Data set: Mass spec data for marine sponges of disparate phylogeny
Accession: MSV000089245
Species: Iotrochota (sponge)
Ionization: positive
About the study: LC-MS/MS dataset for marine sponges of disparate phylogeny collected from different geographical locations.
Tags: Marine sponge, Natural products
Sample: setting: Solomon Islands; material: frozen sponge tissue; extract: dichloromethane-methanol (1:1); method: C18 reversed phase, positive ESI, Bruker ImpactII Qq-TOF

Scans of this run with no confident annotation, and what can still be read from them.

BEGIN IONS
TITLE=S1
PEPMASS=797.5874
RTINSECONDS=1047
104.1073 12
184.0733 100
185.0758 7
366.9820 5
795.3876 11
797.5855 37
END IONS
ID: Best ion formula, uncertain: C45H83NO8P+.

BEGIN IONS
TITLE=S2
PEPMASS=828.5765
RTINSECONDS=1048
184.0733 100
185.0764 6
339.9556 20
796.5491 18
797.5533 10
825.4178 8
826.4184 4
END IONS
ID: Best ion formula, uncertain: C43H84NNaO10P+. This ion alone may not settle the call. Estimated probability 0.55.

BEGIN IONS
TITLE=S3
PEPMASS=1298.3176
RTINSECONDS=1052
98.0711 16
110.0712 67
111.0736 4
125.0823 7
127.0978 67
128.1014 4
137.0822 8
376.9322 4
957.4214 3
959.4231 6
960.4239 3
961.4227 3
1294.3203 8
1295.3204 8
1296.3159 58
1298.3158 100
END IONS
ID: Low-mass fragments fit 137.0822 C6H9N4+, 127.0978 C5H11N4+, 110.0712 C5H8N3+, 98.0711 C4H8N3+. Possible markers: 110.0712 (histidine immonium).

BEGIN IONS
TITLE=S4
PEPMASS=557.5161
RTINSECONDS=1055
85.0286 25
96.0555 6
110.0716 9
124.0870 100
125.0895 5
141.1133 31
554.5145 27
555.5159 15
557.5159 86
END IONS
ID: Low-mass fragments fit 141.1133 C6H13N4+, 96.0555 C4H6N3+, 85.0286 C4H5O2+.

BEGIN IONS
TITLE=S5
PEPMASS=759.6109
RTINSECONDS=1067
126.0551 24 C6H8NO2+
138.0550 46 C7H8NO2+
144.0657 11 C6H10NO3+
168.0657 22 C8H10NO3+
184.0735 21 C9H12O4+•
186.0763 23 C8H12NO4+
204.0867 100 C8H14NO5+
205.0901 9
282.2798 6 C18H36NO+
300.2903 6 C18H38NO2+
538.5210 6
556.5308 31 C34H70NO4+
557.5340 12
END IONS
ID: Ion C42H83N2O9+, likely [M+H]+ of C42H82N2O9; structure open. Class: Organooxygen compounds. Estimated probability 0.84.
Structure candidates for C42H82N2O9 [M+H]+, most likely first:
0.49 CCCCCCCCCCCCCCCC(=O)NC(COC1OC(CO)C(O)C(O)C1NC(C)=O)C(O)C(O)CCCCCCCCCCCCCC
0.06 CCCCCCCCCCCCCCCC(=O)NC(COC1OC(CO)C(O)C(O)C1NC(C)=O)C(O)C(O)CCCCCCCCCCCC(C)C (in silico)
0.45 not listed

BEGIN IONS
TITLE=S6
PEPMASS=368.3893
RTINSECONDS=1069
298.3105 20 C19H40NO+ loss of C5H10
299.3133 5
368.3886 100 C24H50NO+ (precursor)
END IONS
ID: Ion C24H50NO+, likely [M+H]+ of C24H49NO; structure open. Estimated probability 0.99.
Structure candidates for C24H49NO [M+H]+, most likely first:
0.13 amylamine-C19:0, CCCCCCCCCCCCCCCCCCC(=O)NCCCCC
0.04 CCCCCCCCCCCCCCCCCCC(=O)NCCC(C)C (in silico)
0.03 CCCCCCCCCCCCCCCCCCC(=O)NCC(C)CC (in silico)
0.80 not listed

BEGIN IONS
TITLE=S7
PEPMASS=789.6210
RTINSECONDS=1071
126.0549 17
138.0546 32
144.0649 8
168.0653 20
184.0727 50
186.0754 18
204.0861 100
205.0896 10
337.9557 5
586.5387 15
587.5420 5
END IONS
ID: Neutral losses: C8H13NO5 to 586.5387. Low-mass fragments fit 168.0653 C8H10NO3+, 144.0649 C6H10NO3+, 138.0546 C7H8NO2+, 126.0549 C6H8NO2+.

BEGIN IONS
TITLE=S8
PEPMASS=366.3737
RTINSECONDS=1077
69.0700 6 C5H9+
71.0853 3 C5H11+
81.0699 6 C6H9+
83.0858 9 C6H11+
93.0698 4 C7H9+
95.0855 6 C7H11+
97.0650 4 C6H9O+
97.1013 11 C7H13+
100.0760 6 C5H10NO+
107.0856 5 C8H11+
109.1010 5 C8H13+
111.0803 4 C7H11O+
111.1169 3 C8H15+
114.0922 3
121.1016 4 C9H13+
135.1175 4 C10H15+
142.1224 3 C8H16NO+
331.3344 6 C24H43+ loss of H2O + NH3
349.3465 21 C24H45O+ loss of NH3
350.3499 5
366.3734 100 C24H48NO+ (precursor)
END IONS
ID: Ion C24H48NO+, likely [M+H]+ of C24H47NO; structure open. Estimated probability 0.91.

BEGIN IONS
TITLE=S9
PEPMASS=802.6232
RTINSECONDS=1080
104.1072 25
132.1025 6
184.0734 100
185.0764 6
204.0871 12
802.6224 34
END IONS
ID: Best ion formula, uncertain: C45H87NO8P+.

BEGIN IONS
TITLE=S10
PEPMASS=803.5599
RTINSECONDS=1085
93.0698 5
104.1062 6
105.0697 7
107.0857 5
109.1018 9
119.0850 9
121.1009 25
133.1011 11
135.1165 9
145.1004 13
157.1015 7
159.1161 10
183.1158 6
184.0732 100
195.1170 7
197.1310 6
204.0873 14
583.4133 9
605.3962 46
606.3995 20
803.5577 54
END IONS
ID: Low-mass fragments fit 159.1161 C12H15+, 157.1015 C12H13+, 145.1004 C11H13+, 135.1165 C10H15+, 133.1011 C10H13+, 121.1009 C9H13+, 119.0850 C9H11+, 107.0857 C8H11+, 105.0697 C8H9+, 104.1062 C5H14NO+, 93.0698 C7H9+.

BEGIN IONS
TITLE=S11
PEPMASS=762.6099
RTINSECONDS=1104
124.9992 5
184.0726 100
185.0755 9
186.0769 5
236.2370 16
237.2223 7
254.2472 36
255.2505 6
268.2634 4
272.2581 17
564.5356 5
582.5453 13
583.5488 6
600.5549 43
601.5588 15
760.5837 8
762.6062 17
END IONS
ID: Neutral losses: C6H10O5 to 600.5549, C6H12O6 to 582.5453.

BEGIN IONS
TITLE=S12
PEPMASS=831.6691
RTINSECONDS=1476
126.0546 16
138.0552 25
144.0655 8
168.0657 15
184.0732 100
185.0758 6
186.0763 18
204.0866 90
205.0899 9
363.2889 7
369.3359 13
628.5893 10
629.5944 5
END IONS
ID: Neutral losses: C8H13NO5 to 628.5893. Low-mass fragments fit 168.0657 C8H10NO3+, 144.0655 C6H10NO3+, 138.0552 C7H8NO2+, 126.0546 C6H8NO2+.

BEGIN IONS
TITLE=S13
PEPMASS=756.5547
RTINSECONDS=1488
86.0962 5 C5H12N+
146.9815 16
184.0730 100 C5H15NO4P+
185.0770 5
236.2012 6 C15H26NO+
238.2160 25 C15H28NO+
239.2197 4
752.7018 5
753.7068 5
754.5366 14
754.7179 26
756.5529 16 C42H79NO8P+ (precursor)
END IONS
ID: Probably PC 34:3, C42H78NO8P, as [M+H]+. A better scan would help confirm this. Estimated probability 0.85.

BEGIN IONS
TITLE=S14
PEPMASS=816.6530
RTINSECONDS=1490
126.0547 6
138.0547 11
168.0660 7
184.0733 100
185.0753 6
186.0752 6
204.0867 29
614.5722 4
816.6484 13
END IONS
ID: Low-mass fragments fit 138.0547 C7H8NO2+, 126.0547 C6H8NO2+.
